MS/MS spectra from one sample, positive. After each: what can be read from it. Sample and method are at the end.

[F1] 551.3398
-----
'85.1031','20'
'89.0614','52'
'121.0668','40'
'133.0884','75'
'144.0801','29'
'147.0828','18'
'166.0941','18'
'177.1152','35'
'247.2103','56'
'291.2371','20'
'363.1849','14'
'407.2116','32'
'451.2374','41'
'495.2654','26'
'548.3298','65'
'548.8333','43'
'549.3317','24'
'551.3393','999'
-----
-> By mass alone: 89.0614 C4H9O2+, 85.1031 C6H13+. No confident formula. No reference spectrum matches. tR 7.0 min.

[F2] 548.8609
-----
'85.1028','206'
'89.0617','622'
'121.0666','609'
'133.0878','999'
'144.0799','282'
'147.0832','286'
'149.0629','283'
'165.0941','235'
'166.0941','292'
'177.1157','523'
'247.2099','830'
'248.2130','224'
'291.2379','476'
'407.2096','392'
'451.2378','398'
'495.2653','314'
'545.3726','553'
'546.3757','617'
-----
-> By mass alone: 89.0617 C4H9O2+, 85.1028 C6H13+. No confident formula. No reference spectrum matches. tR 7.0 min.

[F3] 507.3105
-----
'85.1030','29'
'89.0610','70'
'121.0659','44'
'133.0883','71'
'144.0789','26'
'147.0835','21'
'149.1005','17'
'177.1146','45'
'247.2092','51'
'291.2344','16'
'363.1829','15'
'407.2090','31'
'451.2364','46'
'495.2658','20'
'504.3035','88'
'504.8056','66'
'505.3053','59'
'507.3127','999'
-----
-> By mass alone: 89.0610 C4H9O2+, 85.1030 C6H13+. No confident formula. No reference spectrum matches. tR 7.0 min.

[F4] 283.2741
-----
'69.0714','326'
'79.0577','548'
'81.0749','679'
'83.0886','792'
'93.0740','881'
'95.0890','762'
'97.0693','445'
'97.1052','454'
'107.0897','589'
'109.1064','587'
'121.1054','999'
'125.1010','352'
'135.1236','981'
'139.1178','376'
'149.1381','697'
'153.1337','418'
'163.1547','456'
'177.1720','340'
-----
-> By mass alone: 69.0714 C5H9+. No confident formula. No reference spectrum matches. tR 7.1 min.

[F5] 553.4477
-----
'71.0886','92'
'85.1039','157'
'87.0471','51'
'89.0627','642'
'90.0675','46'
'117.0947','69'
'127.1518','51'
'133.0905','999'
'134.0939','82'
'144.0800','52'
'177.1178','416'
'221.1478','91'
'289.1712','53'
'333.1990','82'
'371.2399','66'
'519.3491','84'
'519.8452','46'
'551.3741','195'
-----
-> Tentative composition C28H61N2O8+. Another ion of the same compound would help confirm this. Much of the strong signal is not assigned to this ion. tR 7.2 min.

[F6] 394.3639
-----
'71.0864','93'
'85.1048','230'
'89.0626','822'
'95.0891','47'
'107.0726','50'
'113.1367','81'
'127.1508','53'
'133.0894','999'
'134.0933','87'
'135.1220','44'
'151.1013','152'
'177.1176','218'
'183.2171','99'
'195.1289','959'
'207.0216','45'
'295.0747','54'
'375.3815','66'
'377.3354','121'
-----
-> Precursor loses NH3 to 377.3354. By mass alone: 71.0864 C5H11+. No confident formula. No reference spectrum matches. tR 7.5 min.

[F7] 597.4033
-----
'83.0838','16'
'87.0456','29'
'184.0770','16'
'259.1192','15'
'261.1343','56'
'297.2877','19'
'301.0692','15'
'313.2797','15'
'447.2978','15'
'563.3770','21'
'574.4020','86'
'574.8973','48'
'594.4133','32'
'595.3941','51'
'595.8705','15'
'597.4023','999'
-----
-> By mass alone: 87.0456 C4H7O2+, 83.0838 C6H11+. No confident formula. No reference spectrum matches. tR 8.5 min.

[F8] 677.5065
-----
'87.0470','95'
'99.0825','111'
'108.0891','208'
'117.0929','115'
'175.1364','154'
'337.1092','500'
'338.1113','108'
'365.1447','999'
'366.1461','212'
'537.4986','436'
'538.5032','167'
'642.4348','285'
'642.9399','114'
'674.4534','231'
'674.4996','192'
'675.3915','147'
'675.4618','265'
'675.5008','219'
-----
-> By mass alone: 117.0929 C6H13O2+, 99.0825 C6H11O+. No confident formula. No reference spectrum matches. tR 9.0 min.

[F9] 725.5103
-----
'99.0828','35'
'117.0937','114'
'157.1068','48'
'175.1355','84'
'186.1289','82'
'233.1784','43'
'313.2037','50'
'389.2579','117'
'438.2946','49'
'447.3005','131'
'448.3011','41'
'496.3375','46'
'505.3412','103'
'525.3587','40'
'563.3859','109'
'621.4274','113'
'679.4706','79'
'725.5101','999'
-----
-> Precursor loses C2H6O to 679.4706. No confident formula. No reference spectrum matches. tR 9.2 min.

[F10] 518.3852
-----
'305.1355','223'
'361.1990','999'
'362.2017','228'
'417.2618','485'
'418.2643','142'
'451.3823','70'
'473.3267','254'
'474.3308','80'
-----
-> Precursor loses C2H7N to 473.3267. Ranked ion formulas (unconfirmed): C31H52NO5+, score 0.38. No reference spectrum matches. tR 9.2 min.

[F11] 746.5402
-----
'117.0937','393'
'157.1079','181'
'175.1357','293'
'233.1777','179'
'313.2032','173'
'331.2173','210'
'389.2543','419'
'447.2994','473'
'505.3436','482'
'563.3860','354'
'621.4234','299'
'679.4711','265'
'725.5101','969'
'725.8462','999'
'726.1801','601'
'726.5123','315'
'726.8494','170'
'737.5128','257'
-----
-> No confident formula. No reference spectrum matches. tR 9.4 min.

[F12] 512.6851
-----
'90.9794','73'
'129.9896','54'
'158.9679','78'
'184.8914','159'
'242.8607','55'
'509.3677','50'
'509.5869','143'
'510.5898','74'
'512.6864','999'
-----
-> Likely inorganic or metal-containing ion. This scan alone may not settle the call. Estimated probability 0.54. tR 9.4 min.

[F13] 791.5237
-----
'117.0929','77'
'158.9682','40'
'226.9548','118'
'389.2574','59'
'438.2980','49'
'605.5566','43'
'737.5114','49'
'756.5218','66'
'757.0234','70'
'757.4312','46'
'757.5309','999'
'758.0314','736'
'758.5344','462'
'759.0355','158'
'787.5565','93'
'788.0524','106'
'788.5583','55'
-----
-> Precursor loses H2S to 757.5309. By mass alone: 117.0929 C6H13O2+. No confident formula. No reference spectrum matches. tR 9.4 min.

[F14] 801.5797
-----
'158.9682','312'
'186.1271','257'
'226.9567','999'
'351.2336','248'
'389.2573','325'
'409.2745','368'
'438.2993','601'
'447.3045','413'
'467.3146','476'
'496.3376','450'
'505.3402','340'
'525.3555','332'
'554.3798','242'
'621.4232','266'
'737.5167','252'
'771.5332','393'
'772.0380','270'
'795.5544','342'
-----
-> No confident formula. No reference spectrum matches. tR 9.6 min.

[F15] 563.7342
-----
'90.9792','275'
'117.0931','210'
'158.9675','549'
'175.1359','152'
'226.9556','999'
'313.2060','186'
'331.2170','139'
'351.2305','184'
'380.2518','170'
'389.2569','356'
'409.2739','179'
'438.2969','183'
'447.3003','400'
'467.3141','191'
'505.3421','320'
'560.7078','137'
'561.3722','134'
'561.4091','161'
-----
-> By mass alone: 117.0931 C6H13O2+. No confident formula. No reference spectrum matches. tR 10.0 min.

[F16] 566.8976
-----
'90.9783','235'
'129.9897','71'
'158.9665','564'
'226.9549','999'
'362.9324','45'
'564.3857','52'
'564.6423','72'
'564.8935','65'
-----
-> Likely inorganic or metal-containing ion. Estimated probability 0.80. tR 10.3 min.

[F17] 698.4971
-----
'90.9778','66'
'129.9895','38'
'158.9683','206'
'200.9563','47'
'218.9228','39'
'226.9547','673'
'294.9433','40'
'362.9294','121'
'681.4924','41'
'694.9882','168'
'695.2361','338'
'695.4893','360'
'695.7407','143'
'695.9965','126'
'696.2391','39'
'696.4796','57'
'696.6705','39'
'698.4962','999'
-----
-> Likely inorganic or metal-containing ion. This scan alone may not settle the call. Estimated probability 0.52. tR 10.4 min.

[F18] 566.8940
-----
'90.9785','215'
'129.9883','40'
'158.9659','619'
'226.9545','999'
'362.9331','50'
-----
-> Likely inorganic or metal-containing ion. Estimated probability 0.80. tR 10.9 min.

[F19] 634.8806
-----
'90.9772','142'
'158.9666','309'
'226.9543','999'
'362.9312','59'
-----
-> Likely inorganic or metal-containing ion. Estimated probability 0.80. tR 11.1 min.

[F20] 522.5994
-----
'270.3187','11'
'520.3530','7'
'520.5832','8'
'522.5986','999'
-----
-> Ion formula C36H76N+; adduct and structure open. tR 12.1 min.

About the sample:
Source: Homo sapiens
Acquired on: impact
Clinical group: healthy
Method: C18 reverse phase, positive ESI, Bruker Maxis Impact
Extract: methanol-water (1:1)
Material: feces
Project: SEED Grants - - Fecal
